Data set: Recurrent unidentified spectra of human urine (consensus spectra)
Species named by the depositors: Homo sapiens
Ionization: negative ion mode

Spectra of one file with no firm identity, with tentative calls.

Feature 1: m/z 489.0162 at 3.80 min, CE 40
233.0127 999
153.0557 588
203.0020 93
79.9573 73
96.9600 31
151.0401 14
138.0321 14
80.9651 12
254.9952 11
Ranked ion formulas (unconfirmed): C18H17O12S2- (100% of fragment height).

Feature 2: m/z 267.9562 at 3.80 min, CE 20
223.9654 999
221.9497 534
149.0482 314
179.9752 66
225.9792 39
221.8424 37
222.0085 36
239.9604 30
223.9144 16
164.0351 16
Reads as inorganic or metal-containing ion. (p = 0.80)

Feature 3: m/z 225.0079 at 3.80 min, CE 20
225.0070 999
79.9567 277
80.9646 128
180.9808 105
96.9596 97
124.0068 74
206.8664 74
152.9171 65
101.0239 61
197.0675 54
Ion formula probably C6H9O7S-. (p = 0.65).
Annotated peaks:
m/z 80.9646 HO3S- (loss of C6H8O4)
m/z 96.9596 HO4S- (loss of C6H8O3)
m/z 101.0239 C4H5O3- (loss of C2H4O4S)
m/z 180.9808 C4H5O6S- (loss of C2H4O)
m/z 225.0070 C6H9O7S- precursor

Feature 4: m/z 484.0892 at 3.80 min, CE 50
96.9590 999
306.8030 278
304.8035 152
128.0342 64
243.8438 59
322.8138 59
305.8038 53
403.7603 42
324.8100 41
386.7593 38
Reads as inorganic or metal-containing ion. A better scan would help confirm this. (p = 0.78)

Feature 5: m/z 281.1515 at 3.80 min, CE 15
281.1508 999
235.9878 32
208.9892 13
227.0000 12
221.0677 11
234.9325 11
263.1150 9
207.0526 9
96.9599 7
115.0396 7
By mass alone: 115.0396 C5H7O3-.

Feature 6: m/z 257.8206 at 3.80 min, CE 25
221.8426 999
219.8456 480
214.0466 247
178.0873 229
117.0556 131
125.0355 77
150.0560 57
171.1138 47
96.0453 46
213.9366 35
Reads as inorganic or metal-containing ion. (p = 0.80)

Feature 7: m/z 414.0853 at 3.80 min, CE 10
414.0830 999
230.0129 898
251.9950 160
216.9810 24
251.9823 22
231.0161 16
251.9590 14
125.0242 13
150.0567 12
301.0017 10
Ranked ion formulas (unconfirmed): C17H20NO9S- (100% of fragment height). If right, neutral C17H21NO9S, [M-H]-.

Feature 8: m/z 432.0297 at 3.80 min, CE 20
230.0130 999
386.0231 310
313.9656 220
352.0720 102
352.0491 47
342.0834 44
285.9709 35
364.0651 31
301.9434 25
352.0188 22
Losses from the precursor: CH2O2 to 386.0231, SO3 to 352.0720.

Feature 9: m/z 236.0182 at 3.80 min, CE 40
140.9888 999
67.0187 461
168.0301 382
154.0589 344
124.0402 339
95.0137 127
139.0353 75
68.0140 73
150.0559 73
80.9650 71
By mass alone: 95.0137 C5H3O2-, 68.0140 C3H2NO-.

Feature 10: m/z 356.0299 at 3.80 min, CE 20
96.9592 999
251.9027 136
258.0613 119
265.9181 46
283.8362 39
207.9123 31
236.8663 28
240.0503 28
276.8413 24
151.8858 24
Reads as inorganic or metal-containing ion. (p = 0.80)

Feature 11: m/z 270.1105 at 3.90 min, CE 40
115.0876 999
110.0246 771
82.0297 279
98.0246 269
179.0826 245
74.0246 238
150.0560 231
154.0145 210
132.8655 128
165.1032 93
Ion formula probably C11H16N3O5-. (p = 0.59).
Annotated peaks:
m/z 74.0246 C2H4NO2- (loss of C9H12N2O3)
m/z 82.0297 C4H4NO- (loss of C7H12N2O4)
m/z 98.0246 C4H4NO2- (loss of C7H12N2O3)
m/z 110.0246 C5H4NO2- (loss of C6H12N2O3)
m/z 115.0876 C5H11N2O- (loss of C6H5NO4)
m/z 150.0560 C8H8NO2- (loss of C3H8N2O3)
m/z 154.0145 C6H4NO4- (loss of C5H12N2O)
m/z 165.1032 C9H13N2O- (loss of C2H3NO4)
m/z 179.0826 C9H11N2O2- (loss of C2H5NO3)

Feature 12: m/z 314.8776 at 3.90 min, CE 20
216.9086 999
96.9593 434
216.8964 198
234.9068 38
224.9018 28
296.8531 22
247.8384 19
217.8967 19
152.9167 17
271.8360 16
Reads as inorganic or metal-containing ion. (p = 0.80)

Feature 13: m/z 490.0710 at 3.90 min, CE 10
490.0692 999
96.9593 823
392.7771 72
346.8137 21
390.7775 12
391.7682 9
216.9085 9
Reads as inorganic or metal-containing ion. (p = 0.80)

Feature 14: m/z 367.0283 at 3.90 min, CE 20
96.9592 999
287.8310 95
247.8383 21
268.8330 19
Reads as inorganic or metal-containing ion. (p = 0.80)

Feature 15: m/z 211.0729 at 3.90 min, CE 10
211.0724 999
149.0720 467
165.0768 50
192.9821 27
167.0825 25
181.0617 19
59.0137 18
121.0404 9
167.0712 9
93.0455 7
Likely formula C9H12N2O4 ([M-H]-, ion C9H11N2O4-). (p = 0.72).
Annotated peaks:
m/z 149.0720 C8H9N2O- (loss of CH2O3)
m/z 167.0825 C8H11N2O2- (loss of CO2)
m/z 181.0617 C8H9N2O3- (loss of CH2O)
m/z 211.0724 C9H11N2O4- precursor

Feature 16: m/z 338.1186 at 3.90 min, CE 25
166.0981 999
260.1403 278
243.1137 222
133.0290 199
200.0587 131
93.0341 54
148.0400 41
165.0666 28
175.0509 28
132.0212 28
[M-H]- of C15H21N3O4S; best candidate, uncertain: CC1(C)SC(CNC(=O)C(N)c2ccc(O)cc2)NC1C(=O)O. Class: Carboxylic acids and derivatives. (p = 0.53).
Annotated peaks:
m/z 93.0341 C6H5O-
m/z 133.0290 C8H5O2-
m/z 148.0400 C8H6NO2- (loss of C7H14N2O2S)
m/z 166.0981 C8H12N3O- (loss of C7H8O3S)
m/z 200.0587 C11H8N2O2-•
m/z 243.1137 C14H15N2O2- (loss of CH5NO2S)
m/z 260.1403 C14H18N3O2- (loss of CH2O2S)
Structure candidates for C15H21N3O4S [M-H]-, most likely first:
CC1(C)SC(CNC(=O)C(N)c2ccc(O)cc2)NC1C(=O)O: 0.53
other: 0.47

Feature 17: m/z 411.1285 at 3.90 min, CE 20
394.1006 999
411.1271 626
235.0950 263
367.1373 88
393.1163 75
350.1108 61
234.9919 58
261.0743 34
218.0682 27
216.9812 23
Losses from the precursor: NH3 to 394.1006, C6H8O6 to 235.0950. Ranked ion formulas (unconfirmed): C14H23N2O12- (86% of fragment height).

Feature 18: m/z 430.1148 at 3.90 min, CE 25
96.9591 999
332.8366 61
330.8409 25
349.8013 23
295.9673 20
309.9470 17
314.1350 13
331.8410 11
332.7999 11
Ranked ion formulas (unconfirmed): C22H24NO4S2- (52% of fragment height).

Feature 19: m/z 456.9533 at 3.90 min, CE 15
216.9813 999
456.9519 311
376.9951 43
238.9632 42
Reads as inorganic or metal-containing ion. (p = 0.80)

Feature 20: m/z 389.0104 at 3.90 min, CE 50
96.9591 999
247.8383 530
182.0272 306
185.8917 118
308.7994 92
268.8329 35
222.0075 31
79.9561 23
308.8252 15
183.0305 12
Reads as inorganic or metal-containing ion. (p = 0.80)

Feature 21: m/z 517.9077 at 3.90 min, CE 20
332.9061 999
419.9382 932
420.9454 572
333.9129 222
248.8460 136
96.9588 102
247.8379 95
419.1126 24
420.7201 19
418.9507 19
Reads as inorganic or metal-containing ion. (p = 0.80)

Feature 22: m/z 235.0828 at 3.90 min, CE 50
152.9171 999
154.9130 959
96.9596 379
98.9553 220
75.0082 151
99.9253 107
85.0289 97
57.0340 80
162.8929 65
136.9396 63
Ion formula probably C9H15O7-. Much of the strong signal is not assigned to this ion.

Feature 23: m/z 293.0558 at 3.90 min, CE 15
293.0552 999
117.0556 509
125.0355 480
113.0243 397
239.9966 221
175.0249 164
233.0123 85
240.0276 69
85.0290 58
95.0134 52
By mass alone: 117.0556 C5H9O3-, 113.0243 C5H5O3-, 95.0134 C5H3O2-. Possible markers: 113.0243 (hexuronic acid or hexose fragment).

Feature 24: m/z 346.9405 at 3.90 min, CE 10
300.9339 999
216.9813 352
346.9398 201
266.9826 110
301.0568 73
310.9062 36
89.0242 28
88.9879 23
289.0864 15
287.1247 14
Losses from the precursor: CH2O2 to 300.9339, SO3 to 266.9826. Ranked ion formulas (unconfirmed): C9H9Cl2O8S- (75% of fragment height).

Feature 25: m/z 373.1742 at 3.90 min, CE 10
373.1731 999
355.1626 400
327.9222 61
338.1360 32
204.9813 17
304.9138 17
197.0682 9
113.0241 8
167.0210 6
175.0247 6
Losses from the precursor: H2O to 355.1626. Ranked ion formulas (unconfirmed): C15H25N4O7- (69% of fragment height).

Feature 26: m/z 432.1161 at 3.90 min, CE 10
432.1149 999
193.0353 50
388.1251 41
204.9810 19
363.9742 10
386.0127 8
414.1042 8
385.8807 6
Losses from the precursor: H2O to 414.1042, CO2 to 388.1251. Ranked ion formulas (unconfirmed): C21H22NO7S- (71% of fragment height).

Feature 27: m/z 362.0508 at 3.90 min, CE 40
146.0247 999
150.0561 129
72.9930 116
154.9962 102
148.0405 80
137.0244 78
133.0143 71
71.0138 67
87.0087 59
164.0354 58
By mass alone: 87.0087 C3H3O3-, 72.9930 C2HO3-, 71.0138 C3H3O2-.

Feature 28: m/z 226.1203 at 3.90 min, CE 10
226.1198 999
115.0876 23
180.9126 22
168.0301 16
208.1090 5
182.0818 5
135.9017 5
Composition C10H16N3O3-; not identified further. A better scan would help confirm this.

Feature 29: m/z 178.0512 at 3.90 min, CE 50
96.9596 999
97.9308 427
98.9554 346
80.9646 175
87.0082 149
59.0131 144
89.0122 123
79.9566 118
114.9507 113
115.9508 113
By mass alone: 59.0131 C2H3O2-.

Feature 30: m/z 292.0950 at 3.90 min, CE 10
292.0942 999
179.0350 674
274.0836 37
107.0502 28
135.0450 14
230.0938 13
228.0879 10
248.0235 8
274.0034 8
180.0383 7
Ranked ion formulas (unconfirmed): C13H14N3O5- (85% of fragment height); C11H19NO6P- (85% of fragment height). If right, neutral C13H15N3O5, [M-H]-. Under C13H14N3O5-: main product ions: 274.0836 C13H12N3O4-, 179.0350 C9H7O4-, 107.0502 C7H7O-.

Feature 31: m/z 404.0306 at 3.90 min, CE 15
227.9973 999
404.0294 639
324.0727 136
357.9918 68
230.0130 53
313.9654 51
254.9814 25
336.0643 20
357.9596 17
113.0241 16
Losses from the precursor: SO3 to 324.0727, C6H8O6 to 227.9973.

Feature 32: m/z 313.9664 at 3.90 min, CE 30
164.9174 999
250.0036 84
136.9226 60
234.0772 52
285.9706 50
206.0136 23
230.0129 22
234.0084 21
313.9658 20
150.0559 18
Ranked ion formulas (unconfirmed): C11H7Cl2N3O2P- (62% of fragment height).

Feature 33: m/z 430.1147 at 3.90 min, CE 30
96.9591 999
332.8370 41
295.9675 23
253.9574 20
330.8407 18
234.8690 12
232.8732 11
Ranked ion formulas (unconfirmed): C22H21FNO5S- (62% of fragment height).

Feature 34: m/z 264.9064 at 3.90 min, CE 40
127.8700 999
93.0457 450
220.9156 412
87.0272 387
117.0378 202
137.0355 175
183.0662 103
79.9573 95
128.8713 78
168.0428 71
Losses from the precursor: CO2 to 220.9156.
